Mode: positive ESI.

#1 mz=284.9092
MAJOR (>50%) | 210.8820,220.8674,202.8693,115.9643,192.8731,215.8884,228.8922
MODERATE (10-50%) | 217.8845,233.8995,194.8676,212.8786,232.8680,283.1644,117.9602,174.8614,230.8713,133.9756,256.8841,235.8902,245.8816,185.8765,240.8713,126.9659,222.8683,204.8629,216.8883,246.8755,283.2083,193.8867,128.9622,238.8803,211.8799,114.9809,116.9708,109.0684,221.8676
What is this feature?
Likely inorganic or metal-containing ion. Eluted at 11.0 min.

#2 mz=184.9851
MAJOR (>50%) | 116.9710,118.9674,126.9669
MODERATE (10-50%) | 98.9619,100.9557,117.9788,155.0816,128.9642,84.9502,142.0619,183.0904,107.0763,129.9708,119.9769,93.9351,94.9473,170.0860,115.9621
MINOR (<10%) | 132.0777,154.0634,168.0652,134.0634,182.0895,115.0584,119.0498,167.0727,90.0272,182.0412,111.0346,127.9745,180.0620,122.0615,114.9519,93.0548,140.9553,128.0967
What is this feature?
Likely inorganic or metal-containing ion. Eluted at 11.1 min.

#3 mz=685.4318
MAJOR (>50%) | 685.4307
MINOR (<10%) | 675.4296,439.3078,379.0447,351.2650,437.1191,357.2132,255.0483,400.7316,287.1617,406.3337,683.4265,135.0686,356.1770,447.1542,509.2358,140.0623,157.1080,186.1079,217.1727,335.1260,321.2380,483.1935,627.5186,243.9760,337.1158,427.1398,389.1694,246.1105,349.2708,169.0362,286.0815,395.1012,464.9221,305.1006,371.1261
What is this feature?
The ion is C42H63NaO4P+. Another ion of the same compound would help confirm this. Eluted at 11.4 min.

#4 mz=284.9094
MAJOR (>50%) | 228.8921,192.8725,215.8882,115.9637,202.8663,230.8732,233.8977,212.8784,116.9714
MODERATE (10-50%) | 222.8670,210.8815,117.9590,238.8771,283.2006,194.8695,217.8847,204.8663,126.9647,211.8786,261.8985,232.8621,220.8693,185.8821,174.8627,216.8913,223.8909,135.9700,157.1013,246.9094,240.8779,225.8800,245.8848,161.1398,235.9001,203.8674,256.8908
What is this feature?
Likely inorganic or metal-containing ion. Eluted at 11.5 min.

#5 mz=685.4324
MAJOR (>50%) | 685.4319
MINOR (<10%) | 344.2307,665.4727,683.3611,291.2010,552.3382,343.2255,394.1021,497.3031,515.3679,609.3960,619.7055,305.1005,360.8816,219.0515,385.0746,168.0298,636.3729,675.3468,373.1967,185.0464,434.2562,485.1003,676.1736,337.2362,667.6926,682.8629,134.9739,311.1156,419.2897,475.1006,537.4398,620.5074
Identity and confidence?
Ion formula probably C42H63NaO4P+. Another ion of the same compound would help confirm this. Eluted at 11.5 min.

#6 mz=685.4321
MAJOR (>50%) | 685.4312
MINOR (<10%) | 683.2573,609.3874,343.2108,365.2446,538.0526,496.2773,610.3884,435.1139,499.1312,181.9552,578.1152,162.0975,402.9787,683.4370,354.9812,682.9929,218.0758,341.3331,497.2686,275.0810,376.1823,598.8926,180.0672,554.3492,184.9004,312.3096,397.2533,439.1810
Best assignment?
The ion is C42H63NaO4P+. Another ion of the same compound would help confirm this. Eluted at 11.5 min.

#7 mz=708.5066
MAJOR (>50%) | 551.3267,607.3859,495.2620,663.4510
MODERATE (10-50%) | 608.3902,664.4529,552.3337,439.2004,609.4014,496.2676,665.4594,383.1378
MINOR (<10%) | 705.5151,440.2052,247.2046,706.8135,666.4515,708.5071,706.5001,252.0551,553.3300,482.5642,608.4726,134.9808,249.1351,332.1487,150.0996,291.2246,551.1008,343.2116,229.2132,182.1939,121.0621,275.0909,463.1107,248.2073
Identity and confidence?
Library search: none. Ranked ion formulas (unconfirmed): C40H70NO9+ (91% of fragment height). Precursor loses C2H7N to 663.4510. Eluted at 11.5 min.

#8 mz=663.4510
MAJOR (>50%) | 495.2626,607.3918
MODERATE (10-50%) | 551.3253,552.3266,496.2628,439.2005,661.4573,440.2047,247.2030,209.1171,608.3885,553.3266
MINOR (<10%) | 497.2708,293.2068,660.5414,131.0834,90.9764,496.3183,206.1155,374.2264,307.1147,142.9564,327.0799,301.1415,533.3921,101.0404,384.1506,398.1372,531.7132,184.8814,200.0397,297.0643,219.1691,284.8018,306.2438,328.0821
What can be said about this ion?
Likely formula C42H63O4P ([M+H]+, ion C42H64O4P+). This scan alone may not settle the call. Eluted at 11.6 min.
Peak formulas, by exact mass: 607.3918: C38H56O4P+ (C4H8 lost) | 551.3253: C34H48O4P+ | 495.2626: C30H40O4P+ | 439.2005: C26H32O4P+ | 307.1147: C23H15O+ | 297.0643: C17H14O3P+ | 247.2030: C17H27O+ | 101.0404: C8H5+
Structure candidates for C42H63O4P [M+H]+, most likely first: Tris(2,4-di-tert-butylphenyl)phosphate, CC(C)(C)c1ccc(OP(=O)(Oc2ccc(C(C)(C)C)cc2C(C)(C)C)Oc2ccc(C(C)(C)C)cc2C(C)(C)C)c(C(C)(C)C)c1 (0.17) | tris(2,5-ditert-butylphenyl) phosphate, CC(C)(C)c1ccc(C(C)(C)C)c(OP(=O)(Oc2cc(C(C)(C)C)ccc2C(C)(C)C)Oc2cc(C(C)(C)C)ccc2C(C)(C)C)c1 (0.03) | something else (0.80)

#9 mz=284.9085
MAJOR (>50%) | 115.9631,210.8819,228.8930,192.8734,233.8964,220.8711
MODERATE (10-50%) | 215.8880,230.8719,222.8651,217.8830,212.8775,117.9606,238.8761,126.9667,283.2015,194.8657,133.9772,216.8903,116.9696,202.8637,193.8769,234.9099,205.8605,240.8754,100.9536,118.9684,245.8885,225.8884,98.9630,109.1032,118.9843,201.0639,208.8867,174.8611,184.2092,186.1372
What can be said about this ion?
Likely inorganic or metal-containing ion. Eluted at 12.0 min.

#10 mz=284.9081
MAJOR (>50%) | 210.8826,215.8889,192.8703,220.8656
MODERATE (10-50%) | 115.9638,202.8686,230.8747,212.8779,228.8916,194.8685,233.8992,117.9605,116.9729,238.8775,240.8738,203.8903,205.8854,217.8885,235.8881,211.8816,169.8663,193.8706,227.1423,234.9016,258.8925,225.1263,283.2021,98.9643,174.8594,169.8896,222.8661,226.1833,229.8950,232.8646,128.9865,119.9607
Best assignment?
Likely inorganic or metal-containing ion. This scan alone may not settle the call. Eluted at 12.0 min.

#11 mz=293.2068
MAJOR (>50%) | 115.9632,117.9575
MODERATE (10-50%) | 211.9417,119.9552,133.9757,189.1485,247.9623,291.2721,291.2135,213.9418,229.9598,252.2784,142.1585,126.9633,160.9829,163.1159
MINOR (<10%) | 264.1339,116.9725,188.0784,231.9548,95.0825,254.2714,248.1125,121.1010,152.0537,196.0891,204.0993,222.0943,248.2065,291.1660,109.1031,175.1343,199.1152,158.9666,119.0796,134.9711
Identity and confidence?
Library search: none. No confident formula. By mass alone: 142.1585 C9H20N+, 109.1031 C8H13+. Eluted at 12.1 min.

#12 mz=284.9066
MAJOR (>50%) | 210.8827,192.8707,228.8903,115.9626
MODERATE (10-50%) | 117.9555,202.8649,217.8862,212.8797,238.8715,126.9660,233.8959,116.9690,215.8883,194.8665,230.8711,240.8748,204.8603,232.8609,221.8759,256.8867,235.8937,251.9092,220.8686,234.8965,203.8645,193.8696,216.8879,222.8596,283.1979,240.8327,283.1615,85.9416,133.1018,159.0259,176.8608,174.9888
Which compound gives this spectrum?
Likely inorganic or metal-containing ion. Eluted at 13.7 min.

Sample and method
Source given for the study: environmental samples
Acquired on: maXis
Study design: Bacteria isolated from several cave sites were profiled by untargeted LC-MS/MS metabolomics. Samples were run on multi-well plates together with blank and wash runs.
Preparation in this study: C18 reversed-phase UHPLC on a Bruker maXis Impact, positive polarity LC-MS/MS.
Setting: cave
Material: bacterial isolate
Data set: Cave Bacteria Metabolic Profiling
MassIVE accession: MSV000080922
